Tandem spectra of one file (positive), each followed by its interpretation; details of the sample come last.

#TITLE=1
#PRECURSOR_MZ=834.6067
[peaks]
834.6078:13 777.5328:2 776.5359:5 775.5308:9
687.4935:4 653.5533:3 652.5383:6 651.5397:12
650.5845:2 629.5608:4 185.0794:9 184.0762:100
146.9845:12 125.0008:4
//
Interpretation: Likely the lipid PC 40:6 (C48H84NO8P, [M+H]+). Eluted at 673 s.
Assigned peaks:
  125.0008 = C2H6O4P+
  146.9845 = C4H4O4P+
  652.5383 = C39H75NO4P+ loss of C9H10O4
  775.5308 = C45H76O8P+ loss of C3H9N
  834.6078 = C48H85NO8P+ precursor

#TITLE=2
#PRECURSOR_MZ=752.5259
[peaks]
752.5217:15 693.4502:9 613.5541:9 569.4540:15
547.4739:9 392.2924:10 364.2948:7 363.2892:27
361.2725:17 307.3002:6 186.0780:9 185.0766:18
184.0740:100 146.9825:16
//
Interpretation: Tentatively the lipid PC 34:5 (C42H74NO8P, [M+H]+). This scan alone may not settle the call. Eluted at 681 s.
Assigned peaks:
  307.3002 = C21H39O+
  361.2725 = C23H37O3+
  363.2892 = C23H39O3+
  547.4739 = C35H63O4+
  613.5541 = C41H73O3+ loss of CH2NO5P
  693.4502 = C39H66O8P+ loss of C3H9N
  752.5217 = C42H75NO8P+ precursor

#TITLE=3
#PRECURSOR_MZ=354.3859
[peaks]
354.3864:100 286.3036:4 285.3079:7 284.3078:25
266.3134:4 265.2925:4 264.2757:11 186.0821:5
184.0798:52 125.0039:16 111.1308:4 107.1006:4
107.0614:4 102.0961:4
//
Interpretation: Formula: undetermined. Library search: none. Eluted at 687 s.

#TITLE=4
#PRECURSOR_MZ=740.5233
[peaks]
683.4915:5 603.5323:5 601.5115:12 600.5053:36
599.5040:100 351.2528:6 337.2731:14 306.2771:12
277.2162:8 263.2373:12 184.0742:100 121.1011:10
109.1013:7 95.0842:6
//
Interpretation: Ion formula C41H75NO8P+; adduct and structure open. This scan alone may not settle the call. Eluted at 697 s.
Assigned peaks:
  95.0842 = C7H11+
  109.1013 = C8H13+
  121.1011 = C9H13+
  263.2373 = C18H31O+
  277.2162 = C18H29O2+
  306.2771 = C20H36NO+
  337.2731 = C21H37O3+
  351.2528 = C21H35O4+
  599.5040 = C39H67O4+ loss of C2H8NO4P
  603.5323 = C39H71O4+ loss of C2H4NO4P

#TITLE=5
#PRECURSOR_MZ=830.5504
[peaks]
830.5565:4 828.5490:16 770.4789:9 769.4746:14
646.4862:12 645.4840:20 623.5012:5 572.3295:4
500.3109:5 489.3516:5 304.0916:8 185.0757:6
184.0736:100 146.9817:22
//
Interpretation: Ion formula probably C44H81NO11P+. Eluted at 700 s.
Assigned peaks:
  489.3516 = C30H50O3P+
  500.3109 = C26H47NO6P+
  830.5565 = C44H81NO11P+ precursor

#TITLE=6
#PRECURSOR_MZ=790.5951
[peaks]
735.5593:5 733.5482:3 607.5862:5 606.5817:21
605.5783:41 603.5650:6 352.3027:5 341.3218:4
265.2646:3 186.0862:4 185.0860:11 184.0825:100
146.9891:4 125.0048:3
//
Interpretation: Likely the lipid PS O-37:1 (C43H84NO9P, [M+H]+). Eluted at 714 s.
Assigned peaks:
  606.5817 = C39H76NO3+ loss of C4H9O6P

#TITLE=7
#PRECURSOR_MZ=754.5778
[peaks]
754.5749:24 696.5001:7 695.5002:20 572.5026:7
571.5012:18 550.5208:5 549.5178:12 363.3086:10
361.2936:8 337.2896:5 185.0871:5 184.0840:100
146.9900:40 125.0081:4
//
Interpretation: Ion formula probably C43H81NO7P+. This scan alone may not settle the call. Much of the strong signal is not assigned to this ion. Eluted at 724 s.

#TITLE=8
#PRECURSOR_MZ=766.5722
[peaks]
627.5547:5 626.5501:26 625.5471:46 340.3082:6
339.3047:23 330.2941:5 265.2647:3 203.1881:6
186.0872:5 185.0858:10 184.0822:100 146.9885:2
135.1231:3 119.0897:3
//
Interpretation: Ion formula probably C44H81NO7P+. Eluted at 732 s.

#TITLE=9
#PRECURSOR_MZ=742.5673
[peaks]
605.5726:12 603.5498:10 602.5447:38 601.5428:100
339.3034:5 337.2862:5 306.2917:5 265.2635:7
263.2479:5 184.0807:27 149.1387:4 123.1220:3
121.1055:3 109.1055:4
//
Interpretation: Likely formula C42H80NO7P ([M+H]+, ion C42H81NO7P+). This scan alone may not settle the call. Eluted at 741 s.
Assigned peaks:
  339.3034 = C25H39+

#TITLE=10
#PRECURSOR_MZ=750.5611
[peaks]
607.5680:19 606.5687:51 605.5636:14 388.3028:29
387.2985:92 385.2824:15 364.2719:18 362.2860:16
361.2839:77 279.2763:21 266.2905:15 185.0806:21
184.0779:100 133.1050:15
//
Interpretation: Ion formula probably C40H81NO9P+. This scan alone may not settle the call. Eluted at 744 s.
Assigned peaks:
  361.2839 = C20H42O3P+
  364.2719 = C18H38NO6+
  605.5636 = C36H78O4P+ loss of C4H3NO5
  607.5680 = C39H75O4+ loss of CH6NO5P

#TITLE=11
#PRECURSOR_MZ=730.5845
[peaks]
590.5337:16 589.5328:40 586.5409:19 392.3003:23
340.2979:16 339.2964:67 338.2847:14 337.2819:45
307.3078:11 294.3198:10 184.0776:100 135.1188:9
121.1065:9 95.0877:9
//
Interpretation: Formula: undetermined. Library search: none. Eluted at 754 s.

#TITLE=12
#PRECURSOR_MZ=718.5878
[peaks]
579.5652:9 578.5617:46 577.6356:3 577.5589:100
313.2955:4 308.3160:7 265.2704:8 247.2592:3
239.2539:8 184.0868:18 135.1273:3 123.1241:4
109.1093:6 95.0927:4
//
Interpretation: Ion formula probably C40H80NO9+. This scan alone may not settle the call. Eluted at 768 s.
Assigned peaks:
  577.5589 = C38H73O3+ loss of C2H7NO6

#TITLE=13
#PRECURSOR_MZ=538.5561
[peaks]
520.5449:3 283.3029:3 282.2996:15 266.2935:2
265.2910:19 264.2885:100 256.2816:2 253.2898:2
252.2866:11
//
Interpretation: Ion formula probably C35H72NO2+. This scan alone may not settle the call. Much of the strong signal is not assigned to this ion. Eluted at 768 s.

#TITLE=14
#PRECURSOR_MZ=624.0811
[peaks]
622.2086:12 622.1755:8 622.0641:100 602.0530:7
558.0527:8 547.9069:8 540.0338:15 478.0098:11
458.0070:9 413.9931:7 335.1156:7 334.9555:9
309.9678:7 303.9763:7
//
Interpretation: Formula candidates: C17H28N3O18P2+ (81% of fragment height). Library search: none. Eluted at 911 s.

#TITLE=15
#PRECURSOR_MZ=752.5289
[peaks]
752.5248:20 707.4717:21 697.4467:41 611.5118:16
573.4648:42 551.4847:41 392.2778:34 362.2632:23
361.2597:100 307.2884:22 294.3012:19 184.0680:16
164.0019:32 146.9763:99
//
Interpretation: Neutral losses: C2H7N to 707.4717, C2H8NO4P to 611.5118. Formula: undetermined. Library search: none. Eluted at 975 s.

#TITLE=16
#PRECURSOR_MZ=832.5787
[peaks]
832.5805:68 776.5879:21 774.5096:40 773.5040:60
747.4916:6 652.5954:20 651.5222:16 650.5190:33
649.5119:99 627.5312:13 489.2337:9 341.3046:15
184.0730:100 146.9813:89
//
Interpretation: Ion formula probably C46H84NNaO8P+. Likely class: Glycerophospholipids. Eluted at 978 s.
Assigned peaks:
  146.9813 = C2H5NaO4P+
  341.3046 = C21H41O3+
  747.4916 = C41H73NaO8P+ loss of C5H11N
  773.5040 = C43H75NaO8P+ loss of C3H9N
  774.5096 = C42H74NNaO8P+ loss of C4H10
  832.5805 = C46H84NNaO8P+ precursor

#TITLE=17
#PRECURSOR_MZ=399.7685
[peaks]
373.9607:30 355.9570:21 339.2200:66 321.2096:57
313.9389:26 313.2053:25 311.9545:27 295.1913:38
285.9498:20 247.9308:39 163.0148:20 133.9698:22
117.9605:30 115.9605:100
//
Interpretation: Likely inorganic or metal-containing ion. This scan alone may not settle the call. Eluted at 992 s.

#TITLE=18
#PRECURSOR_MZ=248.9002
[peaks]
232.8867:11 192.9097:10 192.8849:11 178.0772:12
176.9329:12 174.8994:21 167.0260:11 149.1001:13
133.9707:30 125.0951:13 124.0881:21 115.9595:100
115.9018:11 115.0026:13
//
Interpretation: Neutral losses: C2H2O3 to 174.8994. Formula: undetermined. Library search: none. Eluted at 998 s.

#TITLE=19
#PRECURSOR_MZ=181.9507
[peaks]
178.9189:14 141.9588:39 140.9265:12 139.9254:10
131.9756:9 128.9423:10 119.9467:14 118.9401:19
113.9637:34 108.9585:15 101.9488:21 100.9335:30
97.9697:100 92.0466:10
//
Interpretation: Likely inorganic or metal-containing ion. This scan alone may not settle the call. Eluted at 1005 s.

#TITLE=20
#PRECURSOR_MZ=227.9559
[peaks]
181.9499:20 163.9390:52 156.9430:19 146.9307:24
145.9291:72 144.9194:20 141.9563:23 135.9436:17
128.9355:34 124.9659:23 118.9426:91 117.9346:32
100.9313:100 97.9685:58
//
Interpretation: Neutral losses: CH2O2 to 181.9499, CH2O2 + H2O to 163.9390, C3H2O3 to 141.9563. Formula: undetermined. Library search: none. Eluted at 1018 s.

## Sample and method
Organism or sample type: Homo sapiens
Instrument: maXis
Material: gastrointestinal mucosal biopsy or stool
Method: organic extract, maXis
Project: Human dataset
Tags: Human, Gastrointestinal tract
